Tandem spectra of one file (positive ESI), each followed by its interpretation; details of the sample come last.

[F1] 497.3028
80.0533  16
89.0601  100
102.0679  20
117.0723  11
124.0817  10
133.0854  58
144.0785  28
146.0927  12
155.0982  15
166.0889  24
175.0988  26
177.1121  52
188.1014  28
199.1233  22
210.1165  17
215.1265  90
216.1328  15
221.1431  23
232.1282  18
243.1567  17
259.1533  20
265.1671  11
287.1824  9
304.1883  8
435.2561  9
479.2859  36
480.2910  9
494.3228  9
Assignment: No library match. No confident formula. By mass alone: 89.0601 C4H9O2+. Commonly read as 89.0601 (polyethylene glycol unit), though other structures fit. tR 3.8 min.

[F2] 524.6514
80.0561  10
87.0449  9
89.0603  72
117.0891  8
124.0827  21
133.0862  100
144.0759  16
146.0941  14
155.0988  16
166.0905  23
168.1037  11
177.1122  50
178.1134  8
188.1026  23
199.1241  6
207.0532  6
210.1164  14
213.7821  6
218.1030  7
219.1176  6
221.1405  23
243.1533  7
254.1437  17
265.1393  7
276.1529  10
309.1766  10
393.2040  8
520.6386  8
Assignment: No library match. No confident formula. By mass alone: 144.0759 C5H10N3O2+, 89.0603 C4H9O2+, 87.0449 C4H7O2+. Commonly read as 89.0603 (polyethylene glycol unit), though other structures fit. tR 3.8 min.

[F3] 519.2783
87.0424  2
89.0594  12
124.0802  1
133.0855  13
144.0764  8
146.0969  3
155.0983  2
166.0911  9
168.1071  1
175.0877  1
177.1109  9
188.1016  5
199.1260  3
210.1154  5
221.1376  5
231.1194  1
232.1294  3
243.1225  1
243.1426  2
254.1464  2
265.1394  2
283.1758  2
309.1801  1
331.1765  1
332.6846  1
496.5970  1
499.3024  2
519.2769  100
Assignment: Best ion formula, uncertain: C25H43O11+. A better scan would help confirm this. tR 3.8 min.

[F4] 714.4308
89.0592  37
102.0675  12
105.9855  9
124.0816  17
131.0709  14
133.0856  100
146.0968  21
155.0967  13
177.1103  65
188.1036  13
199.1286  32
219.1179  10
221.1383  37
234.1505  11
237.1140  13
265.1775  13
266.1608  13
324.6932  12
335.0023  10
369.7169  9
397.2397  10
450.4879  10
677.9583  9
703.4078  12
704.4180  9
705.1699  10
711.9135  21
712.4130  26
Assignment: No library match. No confident formula. By mass alone: 146.0968 C10H12N+, 131.0709 C6H11O3+, 89.0592 C4H9O2+. Commonly read as 89.0592 (polyethylene glycol unit), though other structures fit. tR 3.7 min.

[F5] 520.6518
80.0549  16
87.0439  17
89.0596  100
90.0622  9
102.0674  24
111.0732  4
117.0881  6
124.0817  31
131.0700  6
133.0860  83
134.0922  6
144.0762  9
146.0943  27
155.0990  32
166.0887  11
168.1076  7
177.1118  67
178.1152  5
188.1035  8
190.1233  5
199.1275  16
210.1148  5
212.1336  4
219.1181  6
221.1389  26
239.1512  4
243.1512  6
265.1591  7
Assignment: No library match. No confident formula. By mass alone: 144.0762 C5H10N3O2+, 89.0596 C4H9O2+, 87.0439 C4H7O2+. Commonly read as 89.0596 (polyethylene glycol unit), though other structures fit. tR 3.8 min.

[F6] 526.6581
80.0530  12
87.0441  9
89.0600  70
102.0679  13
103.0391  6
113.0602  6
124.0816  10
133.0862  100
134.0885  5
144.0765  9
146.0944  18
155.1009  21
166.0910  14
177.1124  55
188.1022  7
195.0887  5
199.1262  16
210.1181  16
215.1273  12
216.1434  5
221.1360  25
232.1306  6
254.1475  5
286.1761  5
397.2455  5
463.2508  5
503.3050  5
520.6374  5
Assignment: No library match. No confident formula. By mass alone: 113.0602 C6H9O2+, 103.0391 C4H7O3+, 89.0600 C4H9O2+, 87.0441 C4H7O2+. Commonly read as 89.0600 (polyethylene glycol unit), though other structures fit. tR 3.8 min.

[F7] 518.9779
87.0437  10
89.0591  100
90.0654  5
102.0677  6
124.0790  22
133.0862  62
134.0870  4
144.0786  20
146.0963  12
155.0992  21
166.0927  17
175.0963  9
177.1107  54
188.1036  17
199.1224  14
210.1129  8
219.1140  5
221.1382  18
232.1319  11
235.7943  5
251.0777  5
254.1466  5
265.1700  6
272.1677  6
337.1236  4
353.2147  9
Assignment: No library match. No confident formula. By mass alone: 146.0963 C10H12N+, 89.0591 C4H9O2+, 87.0437 C4H7O2+. Commonly read as 89.0591 (polyethylene glycol unit), though other structures fit. tR 3.8 min.

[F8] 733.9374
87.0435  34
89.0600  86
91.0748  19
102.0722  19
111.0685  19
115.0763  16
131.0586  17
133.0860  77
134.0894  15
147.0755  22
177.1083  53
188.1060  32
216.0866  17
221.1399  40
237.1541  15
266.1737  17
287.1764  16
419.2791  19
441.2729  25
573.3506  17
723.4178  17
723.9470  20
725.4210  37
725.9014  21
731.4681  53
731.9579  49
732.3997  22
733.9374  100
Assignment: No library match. No confident formula. By mass alone: 147.0755 C5H11N2O3+, 91.0748 C4H11O2+, 89.0600 C4H9O2+, 87.0435 C4H7O2+. Commonly read as 89.0600 (polyethylene glycol unit), though other structures fit. tR 3.7 min.

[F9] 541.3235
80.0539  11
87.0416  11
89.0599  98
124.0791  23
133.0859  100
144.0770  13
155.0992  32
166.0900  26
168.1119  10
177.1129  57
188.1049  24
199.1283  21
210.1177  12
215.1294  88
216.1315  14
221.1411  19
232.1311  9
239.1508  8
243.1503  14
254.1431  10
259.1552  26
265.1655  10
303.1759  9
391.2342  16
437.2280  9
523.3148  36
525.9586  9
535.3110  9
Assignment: Ion formula C25H49O12+; adduct and structure open. A better scan would help confirm this. tR 3.8 min.

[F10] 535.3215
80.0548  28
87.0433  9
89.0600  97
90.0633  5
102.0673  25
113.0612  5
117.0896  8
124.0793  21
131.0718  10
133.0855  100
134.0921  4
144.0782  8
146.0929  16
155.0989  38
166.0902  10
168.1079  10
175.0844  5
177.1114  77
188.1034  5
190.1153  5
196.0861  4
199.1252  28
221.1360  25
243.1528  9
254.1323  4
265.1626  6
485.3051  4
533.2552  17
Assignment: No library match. No confident formula. By mass alone: 89.0600 C4H9O2+, 87.0433 C4H7O2+. Commonly read as 89.0600 (polyethylene glycol unit), though other structures fit. tR 3.8 min.

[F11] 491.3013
80.0554  19
87.0434  15 C4H7O2+
89.0600  100
90.0629  6
102.0681  29
111.0720  5
117.0926  6
124.0813  13
131.0690  4
133.0858  75
134.0859  6
146.0940  22
155.0995  23
159.1009  5 C8H15O3+
164.1060  12
166.0911  6
168.1087  7
175.0925  6
177.1119  56
178.1115  4
199.1275  12
210.1164  5
221.1360  16
265.1668  6
319.1364  4
327.2083  4 C25H27+
388.2794  3
489.2321  20
Assignment: Best ion formula, uncertain: C28H43O7+. Another ion of the same compound would help confirm this. tR 3.8 min.

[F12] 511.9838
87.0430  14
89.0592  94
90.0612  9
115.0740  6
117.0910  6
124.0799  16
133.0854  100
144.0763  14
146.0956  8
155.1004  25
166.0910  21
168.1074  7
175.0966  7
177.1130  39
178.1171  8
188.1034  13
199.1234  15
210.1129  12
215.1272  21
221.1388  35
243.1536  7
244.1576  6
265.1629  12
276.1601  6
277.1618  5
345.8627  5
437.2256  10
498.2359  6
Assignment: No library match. No confident formula. By mass alone: 146.0956 C10H12N+, 117.0910 C6H13O2+, 89.0592 C4H9O2+, 87.0430 C4H7O2+. Commonly read as 89.0592 (polyethylene glycol unit), though other structures fit. tR 3.8 min.

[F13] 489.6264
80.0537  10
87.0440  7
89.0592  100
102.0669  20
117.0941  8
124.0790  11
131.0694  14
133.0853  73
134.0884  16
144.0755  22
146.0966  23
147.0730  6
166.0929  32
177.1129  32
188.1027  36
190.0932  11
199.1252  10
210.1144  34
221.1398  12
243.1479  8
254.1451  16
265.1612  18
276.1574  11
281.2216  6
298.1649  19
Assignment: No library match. No confident formula. By mass alone: 146.0966 C10H12N+, 89.0592 C4H9O2+, 87.0440 C4H7O2+. Commonly read as 89.0592 (polyethylene glycol unit), though other structures fit. tR 3.7 min.

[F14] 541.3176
87.0439  6 C4H7O2+
89.0596  39 C4H9O2+
125.0976  5
133.0859  33
144.0772  13
166.0909  12
177.1128  21
188.1067  17
197.1213  8
199.1217  6
201.1157  6
210.1196  8
215.1272  100 C11H19O4+
216.1297  16
221.1406  7
232.1346  7
259.1541  7 C13H23O5+
265.1440  5 C15H21O4+
276.1599  5
298.1707  6
303.1803  14 C15H27O6+
323.8496  5
347.2014  6
435.2605  5 C21H39O9+
459.2724  4
482.2613  5
523.3145  26
524.3162  6
Assignment: Best ion formula, uncertain: C25H49O12+. tR 3.8 min.
Candidates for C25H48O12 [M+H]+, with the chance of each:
O=C(O)CCCCCCCC(=O)OCCOCCOCCOCCOCCOCCOCCOCCO (in silico): 0.17
something else: 0.83

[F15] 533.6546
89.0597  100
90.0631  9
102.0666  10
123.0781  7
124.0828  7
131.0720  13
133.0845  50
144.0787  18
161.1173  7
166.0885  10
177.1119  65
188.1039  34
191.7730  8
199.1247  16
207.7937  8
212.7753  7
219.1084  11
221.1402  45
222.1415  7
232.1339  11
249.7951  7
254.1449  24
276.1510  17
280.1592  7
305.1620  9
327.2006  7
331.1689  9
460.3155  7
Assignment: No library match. No confident formula. By mass alone: 161.1173 C8H17O3+, 89.0597 C4H9O2+. Commonly read as 89.0597 (polyethylene glycol unit), though other structures fit. tR 3.8 min.

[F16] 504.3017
80.0539  17
87.0443  11 C4H7O2+
89.0594  100 C4H9O2+
102.0680  10
124.0787  21
131.0686  10
133.0864  97
134.0906  6
144.0773  18
146.0931  22
155.0976  14
164.1075  6 C10H14NO+
166.0912  24
177.1131  55
188.1023  18
199.0949  8 C10H15O4+
199.1312  10
210.1153  10
221.1345  12
232.1295  16
243.1499  19
254.1407  10
261.7643  6
294.8407  6
327.2042  6
415.2434  6
501.9326  14
Assignment: Best ion formula, uncertain: C21H46NO12+. A better scan would help confirm this. tR 3.8 min.

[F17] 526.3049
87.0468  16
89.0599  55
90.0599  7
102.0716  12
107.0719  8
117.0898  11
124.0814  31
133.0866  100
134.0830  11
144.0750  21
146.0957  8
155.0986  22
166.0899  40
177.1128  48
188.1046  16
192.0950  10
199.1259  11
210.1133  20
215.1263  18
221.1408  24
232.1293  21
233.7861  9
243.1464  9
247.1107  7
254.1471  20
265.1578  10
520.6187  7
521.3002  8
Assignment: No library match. No confident formula. By mass alone: 146.0957 C10H12N+, 89.0599 C4H9O2+. Commonly read as 89.0599 (polyethylene glycol unit), though other structures fit. tR 3.8 min.

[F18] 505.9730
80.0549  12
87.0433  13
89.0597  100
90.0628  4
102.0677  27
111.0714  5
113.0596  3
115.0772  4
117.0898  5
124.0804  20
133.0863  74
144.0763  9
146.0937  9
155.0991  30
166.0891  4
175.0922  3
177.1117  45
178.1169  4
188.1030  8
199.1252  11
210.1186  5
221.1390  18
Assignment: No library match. No confident formula. By mass alone: 89.0597 C4H9O2+, 87.0433 C4H7O2+. Commonly read as 89.0597 (polyethylene glycol unit), though other structures fit. tR 3.8 min.

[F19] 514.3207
80.0556  17
89.0599  75 C4H9O2+
90.0639  7
102.0663  8
117.0898  10
124.0792  16
133.0857  100
134.0894  14
144.0772  19
146.0927  6
155.0996  11
166.0902  24
168.1047  17
177.1117  71
188.1035  26
195.1252  7
199.1261  20
210.1183  9
215.1282  74 C11H19O4+
216.1297  9
221.1403  15 C13H19NO2+•
243.1526  11
298.1681  10
393.2197  7
479.2919  17
497.2964  8 C23H45O11+ (NH3 lost)
511.6126  13
514.3204  18 C23H48NO11+ (precursor)
Assignment: Ion C23H48NO11+, likely [M+NH4]+ of C23H44O11; structure open. tR 3.8 min.
Candidates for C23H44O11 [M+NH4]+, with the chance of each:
O=C(O)CCCCCCCC(=O)OCCOCCOCCOCCOCCOCCOCCO (in silico): 0.18
something else: 0.82

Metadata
Organism: Homo sapiens
Instrument: maXis impact HD
Study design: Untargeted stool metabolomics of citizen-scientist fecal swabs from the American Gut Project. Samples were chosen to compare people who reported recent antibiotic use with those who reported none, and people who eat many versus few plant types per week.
Extract: 90% ethanol-water
Method: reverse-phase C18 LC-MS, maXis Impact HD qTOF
Material: stool (fecal swab)
Dataset: American Gut Phase 1 - Metabolomics
